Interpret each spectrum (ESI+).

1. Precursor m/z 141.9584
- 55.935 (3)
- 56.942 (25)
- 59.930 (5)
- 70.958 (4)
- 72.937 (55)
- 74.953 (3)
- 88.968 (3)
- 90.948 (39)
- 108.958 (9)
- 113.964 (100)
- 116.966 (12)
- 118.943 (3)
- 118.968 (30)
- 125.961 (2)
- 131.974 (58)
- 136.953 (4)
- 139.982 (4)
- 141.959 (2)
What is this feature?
Likely inorganic or metal-containing ion. It comes off at 18.6 min.

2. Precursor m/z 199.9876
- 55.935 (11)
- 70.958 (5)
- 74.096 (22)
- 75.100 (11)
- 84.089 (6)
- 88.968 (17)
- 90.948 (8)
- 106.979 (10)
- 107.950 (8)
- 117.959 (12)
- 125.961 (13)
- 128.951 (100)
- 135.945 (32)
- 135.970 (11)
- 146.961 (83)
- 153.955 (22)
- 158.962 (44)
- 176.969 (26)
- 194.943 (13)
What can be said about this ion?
Likely inorganic or metal-containing ion. It comes off at 18.5 min.

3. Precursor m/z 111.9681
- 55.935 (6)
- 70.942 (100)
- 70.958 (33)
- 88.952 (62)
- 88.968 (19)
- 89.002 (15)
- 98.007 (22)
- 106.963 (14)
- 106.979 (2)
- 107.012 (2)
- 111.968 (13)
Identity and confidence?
Likely inorganic or metal-containing ion. It comes off at 18.6 min.

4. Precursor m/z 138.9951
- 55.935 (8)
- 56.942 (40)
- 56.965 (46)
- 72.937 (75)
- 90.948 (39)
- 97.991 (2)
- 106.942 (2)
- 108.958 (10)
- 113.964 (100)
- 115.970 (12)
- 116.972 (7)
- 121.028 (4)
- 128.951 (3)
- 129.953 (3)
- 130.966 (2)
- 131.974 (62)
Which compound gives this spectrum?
Likely inorganic or metal-containing ion. It comes off at 18.5 min.

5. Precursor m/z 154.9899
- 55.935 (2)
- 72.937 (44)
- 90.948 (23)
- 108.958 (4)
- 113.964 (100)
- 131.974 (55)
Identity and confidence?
Likely inorganic or metal-containing ion. It comes off at 18.6 min.

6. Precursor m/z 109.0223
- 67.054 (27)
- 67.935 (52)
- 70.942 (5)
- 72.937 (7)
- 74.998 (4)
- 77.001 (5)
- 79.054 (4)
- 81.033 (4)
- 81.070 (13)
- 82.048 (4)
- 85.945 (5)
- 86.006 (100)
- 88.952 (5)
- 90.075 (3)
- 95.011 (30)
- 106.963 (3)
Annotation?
No formula scored well. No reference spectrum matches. It comes off at 18.5 min.

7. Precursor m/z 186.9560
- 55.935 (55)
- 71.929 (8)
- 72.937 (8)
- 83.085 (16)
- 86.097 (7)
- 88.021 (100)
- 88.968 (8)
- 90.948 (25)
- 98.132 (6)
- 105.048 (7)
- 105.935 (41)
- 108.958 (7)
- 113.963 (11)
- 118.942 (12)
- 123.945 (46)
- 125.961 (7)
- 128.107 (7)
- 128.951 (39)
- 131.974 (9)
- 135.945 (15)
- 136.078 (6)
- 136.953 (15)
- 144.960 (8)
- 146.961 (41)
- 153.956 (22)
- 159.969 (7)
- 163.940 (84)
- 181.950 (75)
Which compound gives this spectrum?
Likely inorganic or metal-containing ion. It comes off at 18.5 min.

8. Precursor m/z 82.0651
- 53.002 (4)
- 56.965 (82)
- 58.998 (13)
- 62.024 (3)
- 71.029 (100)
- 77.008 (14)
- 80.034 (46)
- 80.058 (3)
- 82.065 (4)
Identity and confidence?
Ion formula C5H8N+; adduct and structure open. This ion alone may not settle the call. Much of the strong signal is not assigned to this ion. It comes off at 18.5 min.

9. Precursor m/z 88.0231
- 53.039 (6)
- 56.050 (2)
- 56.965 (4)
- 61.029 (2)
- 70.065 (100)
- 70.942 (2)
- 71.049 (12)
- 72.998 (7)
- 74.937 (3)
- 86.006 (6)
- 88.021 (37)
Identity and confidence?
No formula scored well. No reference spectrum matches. It comes off at 18.5 min.

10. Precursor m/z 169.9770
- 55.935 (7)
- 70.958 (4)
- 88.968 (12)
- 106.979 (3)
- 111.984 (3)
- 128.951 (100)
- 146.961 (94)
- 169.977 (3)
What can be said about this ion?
Likely inorganic or metal-containing ion. It comes off at 18.6 min.

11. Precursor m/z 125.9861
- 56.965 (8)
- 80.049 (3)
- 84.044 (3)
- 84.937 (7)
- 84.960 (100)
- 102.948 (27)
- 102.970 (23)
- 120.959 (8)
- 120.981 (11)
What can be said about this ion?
Likely inorganic or metal-containing ion. It comes off at 18.6 min.

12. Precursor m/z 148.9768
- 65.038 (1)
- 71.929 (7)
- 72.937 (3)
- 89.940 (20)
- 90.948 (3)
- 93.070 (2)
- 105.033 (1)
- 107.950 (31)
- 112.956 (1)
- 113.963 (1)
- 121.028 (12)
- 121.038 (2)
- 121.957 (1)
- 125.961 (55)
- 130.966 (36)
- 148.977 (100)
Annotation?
Likely inorganic or metal-containing ion. It comes off at 18.5 min.

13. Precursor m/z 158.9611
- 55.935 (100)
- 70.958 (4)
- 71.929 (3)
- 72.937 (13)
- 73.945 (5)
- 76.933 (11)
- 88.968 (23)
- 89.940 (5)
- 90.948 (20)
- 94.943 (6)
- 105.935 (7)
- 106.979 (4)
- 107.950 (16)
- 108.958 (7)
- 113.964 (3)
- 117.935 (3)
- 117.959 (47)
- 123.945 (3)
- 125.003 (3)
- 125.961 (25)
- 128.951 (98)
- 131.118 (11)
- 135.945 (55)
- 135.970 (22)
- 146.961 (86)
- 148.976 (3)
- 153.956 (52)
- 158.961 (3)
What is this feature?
Likely inorganic or metal-containing ion. It comes off at 18.5 min.

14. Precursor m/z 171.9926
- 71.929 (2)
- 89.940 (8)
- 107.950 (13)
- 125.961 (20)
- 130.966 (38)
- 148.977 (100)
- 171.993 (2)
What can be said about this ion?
Likely inorganic or metal-containing ion. It comes off at 18.5 min.

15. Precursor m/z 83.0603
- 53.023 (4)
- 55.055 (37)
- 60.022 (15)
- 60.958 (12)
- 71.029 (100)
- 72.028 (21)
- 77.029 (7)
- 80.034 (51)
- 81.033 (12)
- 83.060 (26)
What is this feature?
Likely formula C4H6N2 ([M+H]+, ion C4H7N2+). Much of the strong signal is not assigned to this ion. It comes off at 18.5 min.

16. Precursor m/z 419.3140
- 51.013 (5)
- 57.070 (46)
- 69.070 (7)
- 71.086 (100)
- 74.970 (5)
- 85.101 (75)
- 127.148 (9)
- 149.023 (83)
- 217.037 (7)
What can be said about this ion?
Likely formula C26H42O4 ([M+H]+, ion C26H43O4+). Class: Benzene and substituted derivatives. It comes off at 18.5 min.
Fragment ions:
  57.070 C4H9+
  69.070 C5H9+
  71.086 C5H11+
  85.101 C6H13+
  127.148 C9H19+
  149.023 C8H5O3+
Candidates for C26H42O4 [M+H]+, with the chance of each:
  Diisononyl phthalate, CC(C)CCCCCCOC(=O)c1ccccc1C(=O)OCCCCCCC(C)C (30%)
  Bis(3,5,5-trimethylhexyl) phthalate, CC(CCOC(=O)c1ccccc1C(=O)OCCC(C)CC(C)(C)C)CC(C)(C)C (5%)
  bis(2,4-dimethylheptyl) benzene-1,2-dicarboxylate, CCCC(C)CC(C)COC(=O)c1ccccc1C(=O)OCC(C)CC(C)CCC (3%)
  none of these (62%)

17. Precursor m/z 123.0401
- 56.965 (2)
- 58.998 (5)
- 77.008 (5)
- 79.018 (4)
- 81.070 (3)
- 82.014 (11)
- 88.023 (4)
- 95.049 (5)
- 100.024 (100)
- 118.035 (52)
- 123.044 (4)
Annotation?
Likely magnesium adduct ion: MgC4H7N2O+. It comes off at 18.5 min.

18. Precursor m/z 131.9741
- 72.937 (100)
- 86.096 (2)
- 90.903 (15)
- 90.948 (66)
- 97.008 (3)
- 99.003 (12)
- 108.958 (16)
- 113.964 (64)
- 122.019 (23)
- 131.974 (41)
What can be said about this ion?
Likely inorganic or metal-containing ion. It comes off at 18.5 min.

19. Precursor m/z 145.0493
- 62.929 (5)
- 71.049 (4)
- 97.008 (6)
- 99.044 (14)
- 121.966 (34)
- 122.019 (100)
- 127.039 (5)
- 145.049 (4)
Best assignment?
Ion formula C6H9O4+; adduct and structure open. May be an in-source fragment. Much of the strong signal is not assigned to this ion. It comes off at 18.5 min.

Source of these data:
Species: Homo sapiens
Material: saliva
Method: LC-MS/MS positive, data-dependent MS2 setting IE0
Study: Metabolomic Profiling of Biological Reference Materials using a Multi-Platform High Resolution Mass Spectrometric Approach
